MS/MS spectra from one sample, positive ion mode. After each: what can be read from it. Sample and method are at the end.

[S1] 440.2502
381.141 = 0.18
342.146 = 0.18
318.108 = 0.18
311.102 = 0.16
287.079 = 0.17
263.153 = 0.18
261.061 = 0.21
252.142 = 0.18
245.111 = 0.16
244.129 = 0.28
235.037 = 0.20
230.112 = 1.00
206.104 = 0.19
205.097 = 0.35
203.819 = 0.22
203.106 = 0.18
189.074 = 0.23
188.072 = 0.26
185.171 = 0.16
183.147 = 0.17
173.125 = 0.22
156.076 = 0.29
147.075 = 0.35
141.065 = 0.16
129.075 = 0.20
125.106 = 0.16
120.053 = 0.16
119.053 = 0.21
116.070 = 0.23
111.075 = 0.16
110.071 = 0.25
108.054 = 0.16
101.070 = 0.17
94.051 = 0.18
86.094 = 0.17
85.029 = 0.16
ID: By mass alone: 147.075 C5H11N2O3+, 116.070 C5H10NO2+, 101.070 C4H9N2O+, 85.029 C4H5O2+. No formula scored well. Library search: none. RT = 147 s

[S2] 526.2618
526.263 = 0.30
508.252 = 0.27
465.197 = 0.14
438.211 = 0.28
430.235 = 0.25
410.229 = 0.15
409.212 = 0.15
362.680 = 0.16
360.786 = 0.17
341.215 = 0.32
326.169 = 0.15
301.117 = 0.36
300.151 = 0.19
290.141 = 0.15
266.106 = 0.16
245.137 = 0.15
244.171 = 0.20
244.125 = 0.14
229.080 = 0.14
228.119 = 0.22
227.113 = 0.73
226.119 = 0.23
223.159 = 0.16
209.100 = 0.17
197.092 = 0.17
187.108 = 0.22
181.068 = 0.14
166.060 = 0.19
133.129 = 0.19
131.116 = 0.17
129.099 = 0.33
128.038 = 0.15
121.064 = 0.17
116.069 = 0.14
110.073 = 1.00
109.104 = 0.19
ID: Precursor loses H2O to 508.252. By mass alone: 116.069 C5H10NO2+. No formula scored well. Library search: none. RT = 151 s

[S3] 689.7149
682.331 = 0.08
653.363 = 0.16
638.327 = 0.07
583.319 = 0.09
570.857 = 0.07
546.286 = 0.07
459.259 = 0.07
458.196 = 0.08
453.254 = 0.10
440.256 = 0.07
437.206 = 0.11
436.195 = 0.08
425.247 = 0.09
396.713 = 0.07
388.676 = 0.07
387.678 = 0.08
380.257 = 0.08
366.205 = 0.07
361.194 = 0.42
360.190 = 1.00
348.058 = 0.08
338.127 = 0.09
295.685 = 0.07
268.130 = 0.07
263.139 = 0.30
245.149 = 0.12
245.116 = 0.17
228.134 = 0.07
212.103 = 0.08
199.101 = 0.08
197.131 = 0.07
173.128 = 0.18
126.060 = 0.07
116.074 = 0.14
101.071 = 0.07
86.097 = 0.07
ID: By mass alone: 101.071 C4H9N2O+, 86.097 C5H12N+. No formula scored well. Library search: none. RT = 277 s

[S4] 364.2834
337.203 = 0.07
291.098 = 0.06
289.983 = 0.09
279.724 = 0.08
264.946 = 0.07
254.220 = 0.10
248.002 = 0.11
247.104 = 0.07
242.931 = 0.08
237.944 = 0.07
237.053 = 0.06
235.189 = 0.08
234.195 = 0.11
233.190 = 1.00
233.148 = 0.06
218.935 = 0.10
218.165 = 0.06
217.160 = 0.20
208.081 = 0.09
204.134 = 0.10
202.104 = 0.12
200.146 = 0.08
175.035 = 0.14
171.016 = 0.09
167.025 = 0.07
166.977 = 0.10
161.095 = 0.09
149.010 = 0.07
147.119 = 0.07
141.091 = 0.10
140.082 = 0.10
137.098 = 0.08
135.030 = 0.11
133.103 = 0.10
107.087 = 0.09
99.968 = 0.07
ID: Best ion formula, uncertain: C22H38NO3+. RT = 324 s.
Annotated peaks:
233.190 = C16H25O+
161.095 = C11H13O+
141.091 = C8H13O2+

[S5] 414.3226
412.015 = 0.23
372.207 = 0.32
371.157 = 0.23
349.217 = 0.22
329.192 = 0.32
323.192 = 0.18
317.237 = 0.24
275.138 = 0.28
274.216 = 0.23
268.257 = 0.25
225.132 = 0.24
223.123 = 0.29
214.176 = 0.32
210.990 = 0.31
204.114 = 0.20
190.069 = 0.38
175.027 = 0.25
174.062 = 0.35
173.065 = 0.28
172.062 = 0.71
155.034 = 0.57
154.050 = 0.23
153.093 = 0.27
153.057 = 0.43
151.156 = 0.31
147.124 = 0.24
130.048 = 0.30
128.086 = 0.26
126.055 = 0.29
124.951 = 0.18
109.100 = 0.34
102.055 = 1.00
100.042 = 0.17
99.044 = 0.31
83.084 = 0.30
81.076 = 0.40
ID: By mass alone: 147.124 C5H15N4O+, 126.055 C6H8NO2+, 102.055 C4H8NO2+, 83.084 C6H11+. No formula scored well. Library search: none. RT = 519 s

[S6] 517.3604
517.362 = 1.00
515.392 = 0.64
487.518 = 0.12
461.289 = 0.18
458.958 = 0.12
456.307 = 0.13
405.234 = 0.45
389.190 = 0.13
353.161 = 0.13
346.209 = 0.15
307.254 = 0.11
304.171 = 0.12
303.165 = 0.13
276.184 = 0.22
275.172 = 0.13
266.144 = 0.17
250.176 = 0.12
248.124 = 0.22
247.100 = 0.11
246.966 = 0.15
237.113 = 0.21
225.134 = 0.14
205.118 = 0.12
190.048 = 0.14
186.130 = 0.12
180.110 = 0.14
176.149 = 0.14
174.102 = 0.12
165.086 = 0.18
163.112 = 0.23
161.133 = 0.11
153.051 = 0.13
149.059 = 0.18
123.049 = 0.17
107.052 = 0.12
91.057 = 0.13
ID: By mass alone: 163.112 C11H15O+, 161.133 C12H17+. No formula scored well. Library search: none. RT = 536 s

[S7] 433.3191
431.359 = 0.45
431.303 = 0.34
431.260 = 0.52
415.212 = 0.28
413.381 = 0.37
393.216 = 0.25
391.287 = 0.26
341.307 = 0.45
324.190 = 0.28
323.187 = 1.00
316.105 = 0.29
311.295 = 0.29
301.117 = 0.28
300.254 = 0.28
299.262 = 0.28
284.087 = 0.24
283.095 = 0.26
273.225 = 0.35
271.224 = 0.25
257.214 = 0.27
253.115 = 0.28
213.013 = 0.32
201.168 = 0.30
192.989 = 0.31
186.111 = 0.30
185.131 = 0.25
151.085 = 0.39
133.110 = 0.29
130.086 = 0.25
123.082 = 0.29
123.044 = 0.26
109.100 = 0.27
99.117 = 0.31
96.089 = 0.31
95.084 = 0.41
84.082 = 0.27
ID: By mass alone: 123.044 C7H7O2+, 99.117 C7H15+, 84.082 C5H10N+. No formula scored well. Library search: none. RT = 557 s

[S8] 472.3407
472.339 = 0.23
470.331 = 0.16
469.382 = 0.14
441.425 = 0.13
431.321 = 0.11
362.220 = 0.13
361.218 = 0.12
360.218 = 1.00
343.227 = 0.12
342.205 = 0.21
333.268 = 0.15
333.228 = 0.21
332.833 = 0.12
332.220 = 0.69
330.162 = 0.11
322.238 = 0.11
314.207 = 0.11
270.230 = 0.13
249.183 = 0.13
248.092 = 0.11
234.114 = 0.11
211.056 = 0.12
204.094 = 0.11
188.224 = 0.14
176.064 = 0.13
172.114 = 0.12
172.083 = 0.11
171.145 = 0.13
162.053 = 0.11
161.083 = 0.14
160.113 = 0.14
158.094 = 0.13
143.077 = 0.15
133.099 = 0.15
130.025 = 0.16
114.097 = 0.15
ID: By mass alone: 160.113 C11H14N+. Ranked ion formulas (unconfirmed): C29H46NO4+ 0.30. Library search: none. RT = 634 s

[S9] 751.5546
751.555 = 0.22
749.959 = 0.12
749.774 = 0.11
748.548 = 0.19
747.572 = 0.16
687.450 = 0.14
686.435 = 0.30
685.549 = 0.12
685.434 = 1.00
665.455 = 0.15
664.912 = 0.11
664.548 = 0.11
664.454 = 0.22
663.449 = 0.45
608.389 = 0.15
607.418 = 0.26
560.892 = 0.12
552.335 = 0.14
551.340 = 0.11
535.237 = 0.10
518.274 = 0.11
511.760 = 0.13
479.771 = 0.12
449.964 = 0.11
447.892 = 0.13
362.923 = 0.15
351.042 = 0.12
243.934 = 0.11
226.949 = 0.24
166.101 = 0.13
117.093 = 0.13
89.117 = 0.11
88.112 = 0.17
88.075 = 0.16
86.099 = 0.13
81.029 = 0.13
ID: By mass alone: 88.112 C5H14N+, 88.075 C4H10NO+. No formula scored well. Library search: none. RT = 789 s

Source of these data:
Sample origin: Pseudomonas aeruginosa
Instrument: maXis
Preparation in this study: Isolates grown on Todd Hewitt agar plates, extracted and analyzed by LC-MS on a maXis qTOF.
Material: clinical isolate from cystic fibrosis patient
Medium: Todd Hewitt agar
Dataset: CF Strains Todd Hewitt Agar
Keywords: Cystic fibrosis, bacterial isolates
